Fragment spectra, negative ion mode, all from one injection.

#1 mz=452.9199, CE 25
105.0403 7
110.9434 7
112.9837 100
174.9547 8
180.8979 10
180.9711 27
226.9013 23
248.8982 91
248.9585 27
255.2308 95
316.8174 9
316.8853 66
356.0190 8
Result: Likely inorganic or metal-containing ion. (p = 0.80). Retention 3.8 min.

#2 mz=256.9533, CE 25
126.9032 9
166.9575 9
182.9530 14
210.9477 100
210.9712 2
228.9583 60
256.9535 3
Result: Likely inorganic or metal-containing ion. (p = 0.80). Retention 3.8 min.

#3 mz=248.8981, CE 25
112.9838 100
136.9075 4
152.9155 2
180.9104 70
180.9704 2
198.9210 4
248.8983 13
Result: Likely inorganic or metal-containing ion. (p = 0.80) The spectrum may be mixed. Retention 3.8 min.

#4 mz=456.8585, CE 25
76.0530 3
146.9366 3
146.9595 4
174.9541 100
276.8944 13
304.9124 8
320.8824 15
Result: Likely inorganic or metal-containing ion. (p = 0.80). Retention 3.9 min.

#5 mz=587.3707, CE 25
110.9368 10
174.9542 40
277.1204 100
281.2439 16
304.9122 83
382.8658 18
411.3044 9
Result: Tentative composition C30H55N2O7S-. This scan alone may not settle the call. Some main peaks are unassigned, so the spectrum may be mixed. Retention 3.9 min.

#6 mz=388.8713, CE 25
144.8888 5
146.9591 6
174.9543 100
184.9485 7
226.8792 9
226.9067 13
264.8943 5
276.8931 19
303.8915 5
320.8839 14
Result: Likely inorganic or metal-containing ion. (p = 0.80). Retention 3.9 min.

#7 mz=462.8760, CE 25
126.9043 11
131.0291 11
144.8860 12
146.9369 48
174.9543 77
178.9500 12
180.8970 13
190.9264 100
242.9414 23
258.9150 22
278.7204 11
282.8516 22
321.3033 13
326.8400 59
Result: Likely inorganic or metal-containing ion. (p = 0.80). Retention 4.0 min.

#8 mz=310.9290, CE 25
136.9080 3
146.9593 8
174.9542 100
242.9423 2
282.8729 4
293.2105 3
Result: Likely inorganic or metal-containing ion. (p = 0.80). Retention 4.0 min.

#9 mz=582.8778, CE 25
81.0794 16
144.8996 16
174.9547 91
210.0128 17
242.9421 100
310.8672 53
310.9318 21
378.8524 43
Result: Likely inorganic or metal-containing ion. (p = 0.80). Retention 4.0 min.

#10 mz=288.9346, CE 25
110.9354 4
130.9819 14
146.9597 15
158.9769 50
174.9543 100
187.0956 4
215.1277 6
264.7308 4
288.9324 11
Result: Likely inorganic or metal-containing ion. (p = 0.80). Retention 4.0 min.

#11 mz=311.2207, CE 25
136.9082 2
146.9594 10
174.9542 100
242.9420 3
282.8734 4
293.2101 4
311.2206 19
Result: Tentative composition C18H31O4-. This spectrum alone may not be enough to confirm it. Some main peaks are unassigned, so the spectrum may be mixed. The spectrum may be mixed. Retention 4.0 min.

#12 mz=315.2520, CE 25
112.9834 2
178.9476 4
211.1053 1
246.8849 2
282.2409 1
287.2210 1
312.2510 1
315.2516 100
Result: Tentative composition C18H35O4-. This scan alone may not settle the call. Retention 4.1 min.

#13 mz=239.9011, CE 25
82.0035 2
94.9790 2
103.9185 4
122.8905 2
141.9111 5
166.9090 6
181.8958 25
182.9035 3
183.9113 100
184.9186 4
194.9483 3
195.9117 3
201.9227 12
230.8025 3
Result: Likely inorganic or metal-containing ion. (p = 0.80). Retention 4.1 min.

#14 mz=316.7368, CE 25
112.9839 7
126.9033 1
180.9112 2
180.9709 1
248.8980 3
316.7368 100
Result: Likely inorganic or metal-containing ion. (p = 0.80). Retention 4.2 min.

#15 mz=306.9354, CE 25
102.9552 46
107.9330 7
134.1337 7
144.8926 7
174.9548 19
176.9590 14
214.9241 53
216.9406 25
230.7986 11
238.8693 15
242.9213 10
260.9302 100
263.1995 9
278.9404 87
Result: Likely inorganic or metal-containing ion. (p = 0.80). Retention 4.2 min.

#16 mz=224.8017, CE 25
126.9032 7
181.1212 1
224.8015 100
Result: Likely inorganic or metal-containing ion. This scan alone may not settle the call. (p = 0.78). Retention 4.3 min.

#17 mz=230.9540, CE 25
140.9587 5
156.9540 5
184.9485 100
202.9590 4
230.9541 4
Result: Likely inorganic or metal-containing ion. (p = 0.80). Retention 4.4 min.

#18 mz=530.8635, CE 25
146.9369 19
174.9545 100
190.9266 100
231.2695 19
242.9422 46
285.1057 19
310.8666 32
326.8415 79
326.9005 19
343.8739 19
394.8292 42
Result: Likely inorganic or metal-containing ion. (p = 0.80). Retention 4.4 min.

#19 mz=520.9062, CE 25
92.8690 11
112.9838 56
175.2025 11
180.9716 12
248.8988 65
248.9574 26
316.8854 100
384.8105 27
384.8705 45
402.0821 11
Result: Likely inorganic or metal-containing ion. (p = 0.80). Retention 4.4 min.

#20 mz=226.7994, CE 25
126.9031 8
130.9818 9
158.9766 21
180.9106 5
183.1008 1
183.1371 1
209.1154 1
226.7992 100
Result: Likely inorganic or metal-containing ion. (p = 0.80) The spectrum may be mixed. Retention 4.5 min.

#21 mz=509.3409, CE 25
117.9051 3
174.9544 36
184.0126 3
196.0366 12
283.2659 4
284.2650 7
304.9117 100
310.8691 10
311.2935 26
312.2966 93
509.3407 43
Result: The ion is C25H51NO7P-. The selected precursor is its M+1 isotope peak. The spectrum may be mixed. Retention 4.5 min.

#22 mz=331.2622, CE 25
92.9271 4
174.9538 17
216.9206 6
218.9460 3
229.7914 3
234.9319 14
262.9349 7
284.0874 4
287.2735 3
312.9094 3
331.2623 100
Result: Tentative composition C22H35O2-. This scan alone may not settle the call. Retention 4.5 min.

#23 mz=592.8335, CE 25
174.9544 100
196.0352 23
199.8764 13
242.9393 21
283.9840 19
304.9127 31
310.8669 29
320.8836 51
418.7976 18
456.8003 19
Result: Likely inorganic or metal-containing ion. (p = 0.80). Retention 4.5 min.

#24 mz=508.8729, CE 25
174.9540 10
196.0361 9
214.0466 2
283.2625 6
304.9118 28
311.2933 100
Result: Likely inorganic or metal-containing ion. (p = 0.80). Retention 4.5 min.

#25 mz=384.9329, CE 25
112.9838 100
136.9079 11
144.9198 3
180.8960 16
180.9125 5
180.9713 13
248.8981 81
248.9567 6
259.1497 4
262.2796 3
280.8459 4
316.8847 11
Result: Likely inorganic or metal-containing ion. (p = 0.80). Retention 4.6 min.

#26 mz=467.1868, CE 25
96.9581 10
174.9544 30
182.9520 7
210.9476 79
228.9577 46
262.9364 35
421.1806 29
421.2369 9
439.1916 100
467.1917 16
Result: Neutral losses: CO to 439.1916. The spectrum may be mixed. Retention 4.6 min.

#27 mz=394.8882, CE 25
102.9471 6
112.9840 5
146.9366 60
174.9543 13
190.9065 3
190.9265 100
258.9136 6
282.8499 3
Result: Likely inorganic or metal-containing ion. (p = 0.80). Retention 4.6 min.

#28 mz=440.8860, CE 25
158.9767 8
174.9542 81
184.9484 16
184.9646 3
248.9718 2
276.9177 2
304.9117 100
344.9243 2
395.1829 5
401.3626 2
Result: Likely inorganic or metal-containing ion. This scan alone may not settle the call. (p = 0.78). Retention 4.6 min.

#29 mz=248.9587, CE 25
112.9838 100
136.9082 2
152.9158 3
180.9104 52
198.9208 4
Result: Likely inorganic or metal-containing ion. This scan alone may not settle the call. (p = 0.78). Retention 4.6 min.

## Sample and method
MS platform: Thermo Q Exactive Plus Orbitrap
Sample metadata: method: negative mode, reversed phase C18; run type: pooled QC; chromatography: Reversed phase; ACQUITY UPLC CSH C18 (100 x 2.1mm,1.7um); material: Liver
Project: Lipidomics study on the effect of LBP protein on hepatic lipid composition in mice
